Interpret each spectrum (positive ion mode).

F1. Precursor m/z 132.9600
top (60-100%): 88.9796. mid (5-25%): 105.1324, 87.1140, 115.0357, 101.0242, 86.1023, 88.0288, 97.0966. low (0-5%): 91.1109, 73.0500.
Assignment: Likely inorganic or metal-containing ion. A better scan would help confirm this. RT = 1.3 min

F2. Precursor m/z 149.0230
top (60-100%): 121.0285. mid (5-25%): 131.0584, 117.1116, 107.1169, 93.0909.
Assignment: Tentative composition C8H5O3+. RT = 1.3 min.
Peaks: 121.0285 = C7H5O2+ (loss of CO)

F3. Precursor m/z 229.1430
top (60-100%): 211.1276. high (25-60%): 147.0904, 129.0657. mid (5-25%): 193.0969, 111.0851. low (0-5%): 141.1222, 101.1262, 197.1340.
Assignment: Tentative composition C12H21O4+. A better scan would help confirm this. Much of the strong signal is not assigned to this ion. RT = 1.4 min

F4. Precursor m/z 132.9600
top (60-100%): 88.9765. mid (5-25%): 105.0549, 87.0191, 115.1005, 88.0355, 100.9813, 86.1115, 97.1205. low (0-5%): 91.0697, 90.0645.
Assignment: Likely inorganic or metal-containing ion. A better scan would help confirm this. RT = 1.4 min

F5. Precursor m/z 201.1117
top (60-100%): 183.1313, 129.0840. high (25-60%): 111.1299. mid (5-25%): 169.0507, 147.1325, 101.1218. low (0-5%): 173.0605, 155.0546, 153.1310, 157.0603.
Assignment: Tentative composition C10H17O4+. A better scan would help confirm this. Much of the strong signal is not assigned to this ion. RT = 1.4 min

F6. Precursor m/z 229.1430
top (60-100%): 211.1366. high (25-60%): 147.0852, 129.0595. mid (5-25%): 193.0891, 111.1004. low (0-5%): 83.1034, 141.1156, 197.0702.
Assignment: Tentative composition C12H21O4+. A better scan would help confirm this. Much of the strong signal is not assigned to this ion. RT = 1.4 min

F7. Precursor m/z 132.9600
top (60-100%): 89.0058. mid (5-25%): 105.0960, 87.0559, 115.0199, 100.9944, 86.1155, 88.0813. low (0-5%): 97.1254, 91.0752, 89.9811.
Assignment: Likely inorganic or metal-containing ion. A better scan would help confirm this. RT = 1.4 min

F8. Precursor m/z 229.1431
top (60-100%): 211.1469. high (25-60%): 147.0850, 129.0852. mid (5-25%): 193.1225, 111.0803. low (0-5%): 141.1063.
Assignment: Tentative composition C12H21O4+. A better scan would help confirm this. Much of the strong signal is not assigned to this ion. RT = 1.4 min

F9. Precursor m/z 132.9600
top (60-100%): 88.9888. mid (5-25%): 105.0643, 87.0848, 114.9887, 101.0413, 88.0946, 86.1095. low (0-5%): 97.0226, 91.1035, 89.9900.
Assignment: Likely inorganic or metal-containing ion. A better scan would help confirm this. RT = 1.4 min

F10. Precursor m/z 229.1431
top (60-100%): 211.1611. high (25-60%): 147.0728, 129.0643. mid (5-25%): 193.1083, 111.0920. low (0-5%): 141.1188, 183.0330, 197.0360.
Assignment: Tentative composition C12H21O4+. A better scan would help confirm this. Much of the strong signal is not assigned to this ion. RT = 1.4 min

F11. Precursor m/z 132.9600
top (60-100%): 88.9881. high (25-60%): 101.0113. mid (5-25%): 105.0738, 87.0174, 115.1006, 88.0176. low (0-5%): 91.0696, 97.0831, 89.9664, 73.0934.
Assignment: Likely inorganic or metal-containing ion. A better scan would help confirm this. RT = 1.4 min

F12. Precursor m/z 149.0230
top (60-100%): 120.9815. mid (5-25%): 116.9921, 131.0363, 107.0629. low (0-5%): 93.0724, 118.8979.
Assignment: Tentative composition C8H5O3+. A better scan would help confirm this. Much of the strong signal is not assigned to this ion. RT = 1.4 min

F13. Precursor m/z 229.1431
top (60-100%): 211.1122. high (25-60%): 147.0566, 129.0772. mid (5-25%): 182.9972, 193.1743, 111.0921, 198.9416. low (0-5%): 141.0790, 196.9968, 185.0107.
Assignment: Tentative composition C12H21O4+. A better scan would help confirm this. Much of the strong signal is not assigned to this ion. RT = 1.4 min

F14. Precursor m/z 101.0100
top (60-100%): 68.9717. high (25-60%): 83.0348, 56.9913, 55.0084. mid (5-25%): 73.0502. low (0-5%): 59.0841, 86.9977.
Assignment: Likely inorganic or metal-containing ion. A better scan would help confirm this. RT = 1.5 min

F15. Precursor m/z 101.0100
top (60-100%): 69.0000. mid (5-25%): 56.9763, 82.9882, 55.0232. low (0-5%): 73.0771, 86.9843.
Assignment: Likely inorganic or metal-containing ion. A better scan would help confirm this. RT = 1.5 min

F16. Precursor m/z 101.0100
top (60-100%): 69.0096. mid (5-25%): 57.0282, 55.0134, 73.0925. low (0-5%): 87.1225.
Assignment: Likely inorganic or metal-containing ion. A better scan would help confirm this. RT = 1.5 min

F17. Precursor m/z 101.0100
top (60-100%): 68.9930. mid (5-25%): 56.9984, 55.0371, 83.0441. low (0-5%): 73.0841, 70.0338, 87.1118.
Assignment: Likely inorganic or metal-containing ion. A better scan would help confirm this. RT = 1.5 min

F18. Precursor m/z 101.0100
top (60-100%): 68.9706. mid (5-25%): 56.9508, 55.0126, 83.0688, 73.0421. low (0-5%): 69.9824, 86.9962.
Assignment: Likely inorganic or metal-containing ion. A better scan would help confirm this. RT = 1.5 min

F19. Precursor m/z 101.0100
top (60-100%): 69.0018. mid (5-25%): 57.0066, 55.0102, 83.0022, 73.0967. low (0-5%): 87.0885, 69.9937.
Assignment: Likely inorganic or metal-containing ion. A better scan would help confirm this. RT = 1.6 min

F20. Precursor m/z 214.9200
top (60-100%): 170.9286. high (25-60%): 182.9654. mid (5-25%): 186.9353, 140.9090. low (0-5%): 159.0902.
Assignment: Likely inorganic or metal-containing ion. RT = 1.6 min

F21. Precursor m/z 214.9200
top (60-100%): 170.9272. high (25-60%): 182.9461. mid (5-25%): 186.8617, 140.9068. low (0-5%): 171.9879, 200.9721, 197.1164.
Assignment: Likely inorganic or metal-containing ion. A better scan would help confirm this. RT = 1.6 min

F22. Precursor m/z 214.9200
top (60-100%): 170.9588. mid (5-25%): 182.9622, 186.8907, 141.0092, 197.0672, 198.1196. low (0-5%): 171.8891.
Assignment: Likely inorganic or metal-containing ion. RT = 1.6 min

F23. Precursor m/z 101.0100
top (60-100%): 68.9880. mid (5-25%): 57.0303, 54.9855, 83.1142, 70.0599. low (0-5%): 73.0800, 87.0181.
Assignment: Likely inorganic or metal-containing ion. A better scan would help confirm this. RT = 1.6 min

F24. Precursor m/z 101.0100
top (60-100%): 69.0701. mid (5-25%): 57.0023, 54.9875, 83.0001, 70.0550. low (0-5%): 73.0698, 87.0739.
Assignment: Likely inorganic or metal-containing ion. A better scan would help confirm this. RT = 1.6 min

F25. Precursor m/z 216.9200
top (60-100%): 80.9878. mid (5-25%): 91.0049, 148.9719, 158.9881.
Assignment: Likely inorganic or metal-containing ion. A better scan would help confirm this. RT = 1.7 min

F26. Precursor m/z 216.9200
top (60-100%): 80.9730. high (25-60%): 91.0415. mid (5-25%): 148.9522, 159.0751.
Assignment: Likely inorganic or metal-containing ion. RT = 1.8 min

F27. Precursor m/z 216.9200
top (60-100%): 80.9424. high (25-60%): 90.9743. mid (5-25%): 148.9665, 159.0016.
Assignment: Likely inorganic or metal-containing ion. RT = 1.8 min

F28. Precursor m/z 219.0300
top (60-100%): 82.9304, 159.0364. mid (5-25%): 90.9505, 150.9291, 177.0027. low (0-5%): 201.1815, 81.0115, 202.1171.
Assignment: Likely inorganic or metal-containing ion. A better scan would help confirm this. RT = 1.8 min

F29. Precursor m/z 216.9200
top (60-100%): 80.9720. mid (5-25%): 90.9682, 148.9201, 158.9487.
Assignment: Likely inorganic or metal-containing ion. RT = 1.8 min

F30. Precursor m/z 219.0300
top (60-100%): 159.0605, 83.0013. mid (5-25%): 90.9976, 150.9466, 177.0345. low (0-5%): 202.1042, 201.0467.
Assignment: Likely inorganic or metal-containing ion. A better scan would help confirm this. RT = 1.8 min

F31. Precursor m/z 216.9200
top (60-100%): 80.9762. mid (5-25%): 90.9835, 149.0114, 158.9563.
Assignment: Likely inorganic or metal-containing ion. RT = 1.8 min

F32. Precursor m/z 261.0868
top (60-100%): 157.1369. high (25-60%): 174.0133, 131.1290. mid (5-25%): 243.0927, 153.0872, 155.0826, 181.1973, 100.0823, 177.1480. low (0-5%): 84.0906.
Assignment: Ion formula C8H18N2NaO4S+; adduct and structure open. A better scan would help confirm this. Much of the strong signal is not assigned to this ion. RT = 1.8 min

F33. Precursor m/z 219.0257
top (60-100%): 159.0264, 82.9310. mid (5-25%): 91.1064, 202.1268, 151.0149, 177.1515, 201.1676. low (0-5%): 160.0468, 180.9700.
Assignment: Likely inorganic or metal-containing ion. A better scan would help confirm this. RT = 1.8 min

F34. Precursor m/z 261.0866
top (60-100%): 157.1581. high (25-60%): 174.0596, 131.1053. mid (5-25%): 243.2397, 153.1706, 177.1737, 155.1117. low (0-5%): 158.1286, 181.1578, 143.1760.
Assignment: Ion formula C8H18N2NaO4S+; adduct and structure open. A better scan would help confirm this. Much of the strong signal is not assigned to this ion. RT = 1.8 min

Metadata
MS platform: LTQ Orbitrap Velos (Thermo Scientific)
Run type: pooled QC
Dataset: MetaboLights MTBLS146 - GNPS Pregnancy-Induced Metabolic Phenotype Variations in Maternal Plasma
Tags: Homo sapiens
